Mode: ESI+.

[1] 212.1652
130.086;100 C6H12NO2+,212.164;59 C12H22NO2+ precursor,131.085;10 C10H11+,130.049;5,173.091;3,111.082;3,169.061;3,142.121;2,100.077;2
Which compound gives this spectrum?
Tentative composition C12H22NO2+. Estimated probability 0.51. Observed at 608 s.
Possible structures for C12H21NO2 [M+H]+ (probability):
N,N-bis(oxiran-2-ylmethyl)cyclohexanamine, C1CCC(N(CC2CO2)CC2CO2)CC1 12%
not listed 88%

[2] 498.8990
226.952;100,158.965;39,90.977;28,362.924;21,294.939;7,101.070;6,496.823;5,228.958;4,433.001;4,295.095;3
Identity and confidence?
Likely inorganic or metal-containing ion. Estimated probability 0.80. Observed at 608 s.

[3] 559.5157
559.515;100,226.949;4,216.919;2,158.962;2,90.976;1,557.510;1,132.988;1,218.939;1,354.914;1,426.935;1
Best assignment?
Ion formula C34H68N2NaO2+; adduct and structure open. This ion alone may not settle the call. Observed at 625 s.

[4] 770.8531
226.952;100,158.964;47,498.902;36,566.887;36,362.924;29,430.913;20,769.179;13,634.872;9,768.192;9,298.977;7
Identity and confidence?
Probably not a sample metabolite as such: salt cluster ion, C11H7O18F6Na10+. Estimated probability 0.79. Observed at 630 s.

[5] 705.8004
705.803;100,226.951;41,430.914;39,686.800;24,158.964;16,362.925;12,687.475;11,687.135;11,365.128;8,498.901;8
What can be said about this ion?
No confident formula. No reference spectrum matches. Observed at 624 s.

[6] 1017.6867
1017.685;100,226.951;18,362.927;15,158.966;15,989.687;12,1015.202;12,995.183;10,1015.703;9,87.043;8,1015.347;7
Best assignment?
Precursor loses CO to 989.687. Fragments with one fitting formula: 87.043 C4H7O2+. No confident formula. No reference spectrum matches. Observed at 610 s.

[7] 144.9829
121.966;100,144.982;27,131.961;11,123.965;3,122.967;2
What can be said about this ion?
Likely inorganic or metal-containing ion. Estimated probability 0.80. Observed at 611 s.

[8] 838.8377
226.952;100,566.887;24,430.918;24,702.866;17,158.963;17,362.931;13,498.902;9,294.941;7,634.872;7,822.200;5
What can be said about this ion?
Probably not a sample metabolite as such: salt cluster ion, C12H8O20F6Na11+. Estimated probability 0.77. Observed at 633 s.

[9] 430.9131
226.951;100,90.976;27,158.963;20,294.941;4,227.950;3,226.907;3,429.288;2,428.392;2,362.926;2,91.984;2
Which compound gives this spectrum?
Likely inorganic or metal-containing ion. Estimated probability 0.80. Observed at 626 s.

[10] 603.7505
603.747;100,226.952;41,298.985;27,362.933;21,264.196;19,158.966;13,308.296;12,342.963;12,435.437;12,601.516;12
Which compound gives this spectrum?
Likely inorganic or metal-containing ion. Estimated probability 0.65. Observed at 605 s.

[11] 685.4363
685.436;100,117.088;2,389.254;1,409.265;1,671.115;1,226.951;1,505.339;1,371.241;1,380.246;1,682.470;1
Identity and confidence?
Tentative composition C42H63NaO4P+. This ion alone may not settle the call. Observed at 614 s.

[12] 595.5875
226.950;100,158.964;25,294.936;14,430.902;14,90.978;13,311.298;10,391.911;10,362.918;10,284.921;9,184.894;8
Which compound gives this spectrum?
Likely inorganic or metal-containing ion. Estimated probability 0.65. Observed at 629 s.

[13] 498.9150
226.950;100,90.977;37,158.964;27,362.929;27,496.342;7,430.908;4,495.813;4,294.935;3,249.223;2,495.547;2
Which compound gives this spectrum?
Likely inorganic or metal-containing ion. Estimated probability 0.80. Observed at 609 s.

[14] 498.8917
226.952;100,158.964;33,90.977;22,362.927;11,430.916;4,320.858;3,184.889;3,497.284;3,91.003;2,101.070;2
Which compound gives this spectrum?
Likely inorganic or metal-containing ion. Estimated probability 0.80. Observed at 606 s.

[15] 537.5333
282.279;100 C18H36NO+,537.534;89 C34H69N2O2+ precursor,299.307;25 C18H39N2O+,281.296;24,283.283;20,300.311;4,226.951;3,265.953;3,254.252;3,310.312;2
Identity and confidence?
[M+H]+ of C34H68N2O2; a weak lead is N-[2-(hexadecanoylamino)ethyl]hexadecanamide, CCCCCCCCCCCCCCCC(=O)NCCNC(=O)CCCCCCCCCCCCCCC or something close to it. A better scan would help confirm this. Estimated probability 0.70. Observed at 628 s.
Possible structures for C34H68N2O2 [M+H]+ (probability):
N-[2-(hexadecanoylamino)ethyl]hexadecanamide, CCCCCCCCCCCCCCCC(=O)NCCNC(=O)CCCCCCCCCCCCCCC 70%
not listed 30%

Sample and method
Organism or sample type: Homo sapiens
Acquired on: maXis
Material: feces
Data set: Danone fermentation study
Repository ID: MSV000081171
